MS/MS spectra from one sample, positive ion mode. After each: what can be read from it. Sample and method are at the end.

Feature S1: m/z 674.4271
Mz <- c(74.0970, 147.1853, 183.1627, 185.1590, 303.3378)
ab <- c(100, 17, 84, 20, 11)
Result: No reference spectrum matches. Tentative formulas, best first: C38H60NO9+ 0.35. By mass alone: 74.0970 C4H12N+. Elutes at 3.0 min.

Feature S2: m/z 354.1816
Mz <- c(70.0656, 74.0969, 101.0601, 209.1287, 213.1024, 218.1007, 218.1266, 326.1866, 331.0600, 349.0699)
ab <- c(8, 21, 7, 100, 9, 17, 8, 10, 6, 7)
assignment <- c("C4H8N+", "C4H12N+", "C5H9O2+", "C11H17N2O2+", "C13H13N2O+", NA, NA, "C19H24N3O2+", NA, NA)
Result: Tentative composition C20H24N3O3+. Confidence 0.83. Elutes at 2.8 min.

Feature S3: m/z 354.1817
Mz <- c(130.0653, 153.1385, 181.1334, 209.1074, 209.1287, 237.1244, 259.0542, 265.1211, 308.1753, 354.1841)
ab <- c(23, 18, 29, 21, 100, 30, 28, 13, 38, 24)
assignment <- c("C9H8N+", "C9H17N2+", "C10H17N2O+", "C14H13N2+", "C11H17N2O2+", "C12H17N2O3+", NA, "C16H15N3O+•", NA, "C20H24N3O3+ (precursor)")
Result: C20H24N3O3+; most likely C20H23N3O3 as [M+H]+. No structure assigned. Confidence 0.74. Elutes at 3.1 min.

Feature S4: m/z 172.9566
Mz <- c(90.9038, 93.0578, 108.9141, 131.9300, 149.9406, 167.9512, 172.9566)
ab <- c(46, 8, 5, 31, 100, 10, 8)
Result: Reads as inorganic or metal-containing ion. Confidence 0.80. Elutes at 3.0 min.

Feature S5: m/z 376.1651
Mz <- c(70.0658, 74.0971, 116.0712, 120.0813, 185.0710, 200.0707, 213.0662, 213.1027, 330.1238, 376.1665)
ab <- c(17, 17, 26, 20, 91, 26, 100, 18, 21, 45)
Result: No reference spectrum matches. No confident formula. Precursor loses C2H6O to 330.1238. By mass alone: 120.0813 C8H10N+, 116.0712 C5H10NO2+, 70.0658 C4H8N+. Elutes at 3.1 min.

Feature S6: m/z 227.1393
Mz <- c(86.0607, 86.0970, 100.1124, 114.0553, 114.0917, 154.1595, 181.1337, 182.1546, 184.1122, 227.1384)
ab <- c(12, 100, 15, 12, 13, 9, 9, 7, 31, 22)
assignment <- c("C4H8NO+", "C5H12N+", "C6H14N+", "C5H8NO2+", "C6H12NO+", NA, "C10H17N2O+", NA, NA, "C11H19N2O3+ (precursor)")
Result: C11H19N2O3+; most likely C11H18N2O3 as [M+H]+. No structure assigned. Class: Carboxylic acids and derivatives. Confidence 0.82. Elutes at 3.1 min.
Structure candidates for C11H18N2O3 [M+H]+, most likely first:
cyclo(L-Leu-L-4-Hyp), CC(C)CC1NC(=O)C2CC(O)CN2C1=O (15%)
CC(C)CC1NC(=O)C2C(O)CCN2C1=O (11%)
CCC(C)C1NC(=O)C2CC(O)CN2C1=O (6%)
CCC(C)C1NC(=O)C2C(O)CCN2C1=O (4%)
CC(C)CC1N=C(O)C2CCC(O)N2C1=O (3%)
not listed (61%)

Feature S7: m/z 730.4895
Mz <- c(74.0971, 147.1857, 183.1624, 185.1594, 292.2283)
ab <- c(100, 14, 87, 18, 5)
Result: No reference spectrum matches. Tentative formulas, best first: C42H68NO9+ 0.59. If right, neutral C42H67NO9, [M+H]+. Assuming C42H68NO9+: fragment formulas: 292.2283 C18H30NO2+, 74.0971 C4H12N+. Elutes at 3.1 min.

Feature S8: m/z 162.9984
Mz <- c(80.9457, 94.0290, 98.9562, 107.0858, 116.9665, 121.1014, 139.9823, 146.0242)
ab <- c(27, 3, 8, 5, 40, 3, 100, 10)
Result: Reads as inorganic or metal-containing ion. Confidence 0.80. Elutes at 3.3 min.

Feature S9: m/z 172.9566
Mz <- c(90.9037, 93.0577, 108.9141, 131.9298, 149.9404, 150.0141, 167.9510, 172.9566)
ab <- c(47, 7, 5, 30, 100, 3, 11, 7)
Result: Reads as inorganic or metal-containing ion. Confidence 0.80. Elutes at 2.9 min.

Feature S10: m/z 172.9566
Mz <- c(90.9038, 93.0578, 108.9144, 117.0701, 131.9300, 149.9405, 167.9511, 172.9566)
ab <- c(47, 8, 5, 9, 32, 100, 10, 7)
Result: Reads as inorganic or metal-containing ion. Confidence 0.80. Elutes at 2.7 min.

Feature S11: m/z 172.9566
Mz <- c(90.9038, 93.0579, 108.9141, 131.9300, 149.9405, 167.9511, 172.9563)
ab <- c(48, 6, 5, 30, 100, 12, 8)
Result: Reads as inorganic or metal-containing ion. Confidence 0.80. Elutes at 3.2 min.

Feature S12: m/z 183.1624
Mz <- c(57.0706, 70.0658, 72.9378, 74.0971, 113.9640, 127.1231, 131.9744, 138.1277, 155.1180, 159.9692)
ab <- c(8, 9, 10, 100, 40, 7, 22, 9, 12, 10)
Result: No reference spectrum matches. No confident formula. By mass alone: 138.1277 C9H16N+, 127.1231 C7H15N2+, 74.0971 C4H12N+. Elutes at 2.9 min.

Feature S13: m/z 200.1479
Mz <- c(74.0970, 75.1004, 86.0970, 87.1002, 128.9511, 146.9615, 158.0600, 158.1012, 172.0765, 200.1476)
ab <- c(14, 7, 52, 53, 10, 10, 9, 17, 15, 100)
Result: Composition C10H19N2O2+; not identified further. The selected precursor is its M+1 isotope peak. Elutes at 2.9 min.

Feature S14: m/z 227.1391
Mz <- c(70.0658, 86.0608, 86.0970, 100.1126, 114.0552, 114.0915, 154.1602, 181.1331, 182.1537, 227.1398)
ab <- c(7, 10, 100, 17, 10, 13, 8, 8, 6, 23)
assignment <- c("C4H8N+", "C4H8NO+", "C5H12N+", "C6H14N+", "C5H8NO2+", "C6H12NO+", NA, "C10H17N2O+", NA, "C11H19N2O3+ (precursor)")
Result: C11H19N2O3+; most likely C11H18N2O3 as [M+H]+. No structure assigned. Confidence 0.83. Elutes at 3.2 min.
Structure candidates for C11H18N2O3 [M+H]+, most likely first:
cyclo(L-Leu-L-4-Hyp), CC(C)CC1NC(=O)C2CC(O)CN2C1=O (15%)
CC(C)CC1NC(=O)C2C(O)CCN2C1=O (11%)
CCC(C)C1NC(=O)C2CC(O)CN2C1=O (6%)
CCC(C)C1NC(=O)C2C(O)CCN2C1=O (4%)
CC(C)CC1N=C(O)C2CCC(O)N2C1=O (3%)
not listed (61%)

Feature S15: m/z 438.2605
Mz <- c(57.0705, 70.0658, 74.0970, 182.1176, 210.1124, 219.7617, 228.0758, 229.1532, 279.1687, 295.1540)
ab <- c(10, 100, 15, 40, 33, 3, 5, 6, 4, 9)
assignment <- c("C4H9+", "C4H8N+", "C4H12N+", "C10H16NO2+", "C11H16NO3+", NA, NA, NA, NA, "C16H23O5+")
Result: C22H36N3O6+; most likely C22H35N3O6 as [M+H]+. No structure assigned. Confidence 0.84. Elutes at 3.3 min.

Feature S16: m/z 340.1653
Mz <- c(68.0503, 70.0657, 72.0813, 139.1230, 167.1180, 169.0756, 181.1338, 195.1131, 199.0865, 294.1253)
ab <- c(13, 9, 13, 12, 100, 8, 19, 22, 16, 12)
assignment <- c("C4H6N+", "C4H8N+", "C4H10N+", "C8H15N2+", "C9H15N2O+", "C11H9N2+", "C10H17N2O+", "C10H15N2O2+", "C12H11N2O+", NA)
Result: Tentative composition C19H22N3O3+. Confidence 0.73. Elutes at 2.8 min.
Structure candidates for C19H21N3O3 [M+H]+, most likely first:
CCC1N2C(=O)C3CCCN3C(=O)C2CC12C(=O)Nc1ccccc12 (17%)
not listed (83%)

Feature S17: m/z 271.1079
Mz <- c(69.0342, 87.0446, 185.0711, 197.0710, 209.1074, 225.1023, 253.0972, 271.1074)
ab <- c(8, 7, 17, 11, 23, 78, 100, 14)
assignment <- c("C4H5O+", "C4H7O2+", "C11H9N2O+", "C12H9N2O+", "C14H13N2+", "C14H13N2O+", "C15H13N2O2+", "C15H15N2O3+ (precursor)")
Result: [M+H]+ of C15H14N2O3; best candidate, uncertain: 4-(4-oxopyrrolo[1,2-a]quinoxalin-5-yl)butanoic acid, O=C(O)CCCn1c(=O)c2cccn2c2ccccc21. Confidence 0.67. Elutes at 2.9 min.
Structure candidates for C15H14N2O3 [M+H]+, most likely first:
4-(4-oxopyrrolo[1,2-a]quinoxalin-5-yl)butanoic acid, O=C(O)CCCn1c(=O)c2cccn2c2ccccc21 (67%)
not listed (33%)

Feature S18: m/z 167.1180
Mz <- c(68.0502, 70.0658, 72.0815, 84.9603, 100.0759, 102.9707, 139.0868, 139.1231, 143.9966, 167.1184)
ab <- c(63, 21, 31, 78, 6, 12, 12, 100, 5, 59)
assignment <- c("C4H6N+", "C4H8N+", "C4H10N+", NA, "C5H10NO+", NA, "C7H11N2O+", "C8H15N2+", NA, "C9H15N2O+ (precursor)")
Result: C9H15N2O+; most likely C9H14N2O as [M+H]+. No structure assigned. Confidence 0.82. Elutes at 2.9 min.

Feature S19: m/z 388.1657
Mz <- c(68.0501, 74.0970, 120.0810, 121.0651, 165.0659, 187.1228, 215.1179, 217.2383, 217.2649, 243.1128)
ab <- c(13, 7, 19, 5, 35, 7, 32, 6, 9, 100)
assignment <- c("C4H6N+", "C4H12N+", "C8H10N+", "C8H9O+", "C8H9N2O2+", "C12H15N2+", "C13H15N2O+", NA, NA, "C14H15N2O2+")
Result: C23H22N3O3+; most likely C23H21N3O3 as [M+H]+. No structure assigned. Confidence 0.81. Elutes at 3.3 min.

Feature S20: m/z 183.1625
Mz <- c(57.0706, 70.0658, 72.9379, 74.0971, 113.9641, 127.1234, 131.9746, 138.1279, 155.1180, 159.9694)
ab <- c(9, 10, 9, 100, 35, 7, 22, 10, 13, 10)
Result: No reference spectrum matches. No confident formula. By mass alone: 138.1279 C9H16N+, 127.1234 C7H15N2+. Elutes at 3.0 min.

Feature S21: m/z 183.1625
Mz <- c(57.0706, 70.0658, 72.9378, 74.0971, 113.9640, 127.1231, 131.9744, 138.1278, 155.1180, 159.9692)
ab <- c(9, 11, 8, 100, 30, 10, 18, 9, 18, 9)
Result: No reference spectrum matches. No confident formula. By mass alone: 138.1278 C9H16N+, 127.1231 C7H15N2+, 74.0971 C4H12N+. Elutes at 2.8 min.

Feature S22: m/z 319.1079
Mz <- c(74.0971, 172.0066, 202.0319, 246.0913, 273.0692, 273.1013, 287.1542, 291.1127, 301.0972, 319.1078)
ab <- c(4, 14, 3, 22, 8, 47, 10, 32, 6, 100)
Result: C19H15N2O3+; most likely C19H14N2O3 as [M+H]+. No structure assigned. Elutes at 3.3 min.

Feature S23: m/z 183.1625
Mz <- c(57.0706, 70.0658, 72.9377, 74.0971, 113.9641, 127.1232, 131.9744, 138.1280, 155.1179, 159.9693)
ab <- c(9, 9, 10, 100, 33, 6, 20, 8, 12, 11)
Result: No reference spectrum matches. No confident formula. By mass alone: 138.1280 C9H16N+, 127.1232 C7H15N2+. Elutes at 3.1 min.

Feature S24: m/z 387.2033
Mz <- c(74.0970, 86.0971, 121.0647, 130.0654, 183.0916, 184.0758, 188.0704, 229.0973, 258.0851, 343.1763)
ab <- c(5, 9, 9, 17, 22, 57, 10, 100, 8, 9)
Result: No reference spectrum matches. Tentative formulas, best first: C20H27N4O4+ 0.34. By mass alone: 130.0654 C9H8N+, 121.0647 C8H9O+, 74.0970 C4H12N+. Elutes at 2.6 min.

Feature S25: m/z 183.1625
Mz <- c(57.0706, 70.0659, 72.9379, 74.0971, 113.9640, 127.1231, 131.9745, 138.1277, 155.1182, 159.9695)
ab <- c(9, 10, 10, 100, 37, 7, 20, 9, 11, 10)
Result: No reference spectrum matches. No confident formula. By mass alone: 138.1277 C9H16N+. Elutes at 3.2 min.

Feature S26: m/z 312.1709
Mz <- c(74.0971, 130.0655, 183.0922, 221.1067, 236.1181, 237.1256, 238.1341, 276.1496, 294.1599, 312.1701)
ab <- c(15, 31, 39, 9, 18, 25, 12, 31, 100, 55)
assignment <- c("C4H12N+", "C9H8N+", "C12H11N2+", NA, "C15H14N3+", "C15H15N3+•", "C15H16N3+", "C18H18N3+", "C18H20N3O+", "C18H22N3O2+ (precursor)")
Result: Composition C18H22N3O2+; not identified further. This scan alone may not settle the call. Confidence 0.96. Elutes at 3.1 min.

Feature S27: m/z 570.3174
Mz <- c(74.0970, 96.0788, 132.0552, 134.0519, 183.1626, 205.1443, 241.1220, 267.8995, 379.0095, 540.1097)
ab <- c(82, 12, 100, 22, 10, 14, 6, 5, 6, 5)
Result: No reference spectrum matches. Tentative formulas, best first: C27H50NNaO8P+ 0.35. By mass alone: 74.0970 C4H12N+. Elutes at 3.2 min.

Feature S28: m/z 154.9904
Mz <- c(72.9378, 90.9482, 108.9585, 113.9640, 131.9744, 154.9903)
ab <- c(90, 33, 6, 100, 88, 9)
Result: Reads as inorganic or metal-containing ion. Confidence 0.80. Elutes at 3.0 min.

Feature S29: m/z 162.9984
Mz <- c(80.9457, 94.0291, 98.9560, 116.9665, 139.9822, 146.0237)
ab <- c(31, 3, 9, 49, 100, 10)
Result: Reads as inorganic or metal-containing ion. Confidence 0.80. Elutes at 2.8 min.

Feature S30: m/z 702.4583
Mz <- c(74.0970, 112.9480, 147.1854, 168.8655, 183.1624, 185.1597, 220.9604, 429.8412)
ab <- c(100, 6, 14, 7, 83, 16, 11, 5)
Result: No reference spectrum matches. Tentative formulas, best first: C40H64NO9+ 0.30. By mass alone: 74.0970 C4H12N+. Elutes at 2.8 min.

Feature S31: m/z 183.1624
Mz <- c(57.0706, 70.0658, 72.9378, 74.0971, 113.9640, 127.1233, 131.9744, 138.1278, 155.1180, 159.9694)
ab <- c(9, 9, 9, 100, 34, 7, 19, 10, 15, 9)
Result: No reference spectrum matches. No confident formula. By mass alone: 138.1278 C9H16N+, 127.1233 C7H15N2+, 74.0971 C4H12N+. Elutes at 2.7 min.

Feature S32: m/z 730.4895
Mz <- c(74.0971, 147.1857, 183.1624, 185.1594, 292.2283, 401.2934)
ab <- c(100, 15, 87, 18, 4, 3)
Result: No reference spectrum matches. Tentative formulas, best first: C42H68NO9+ 0.48. By mass alone: 74.0971 C4H12N+. Elutes at 3.3 min.

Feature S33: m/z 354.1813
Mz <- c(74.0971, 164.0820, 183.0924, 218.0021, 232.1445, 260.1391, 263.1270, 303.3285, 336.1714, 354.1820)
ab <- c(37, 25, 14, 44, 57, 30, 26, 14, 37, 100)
assignment <- c("C4H12N+", "C8H10N3O+", "C12H11N2+", NA, "C13H18N3O+", "C14H18N3O2+", "C13H17N3O3+•", NA, "C20H22N3O2+", "C20H24N3O3+ (precursor)")
Result: C20H24N3O3+; most likely C20H23N3O3 as [M+H]+. No structure assigned. This scan alone may not settle the call. Confidence 0.70. Elutes at 3.2 min.

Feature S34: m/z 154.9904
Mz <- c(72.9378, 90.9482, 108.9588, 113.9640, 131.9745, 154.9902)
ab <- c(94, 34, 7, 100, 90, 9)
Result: Reads as inorganic or metal-containing ion. Confidence 0.80. Elutes at 3.2 min.

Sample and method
Organism or sample type: Bacillus subtilis
Treatment: untreated control
Data set: ChemProp2-Xenobiotic Metabolism
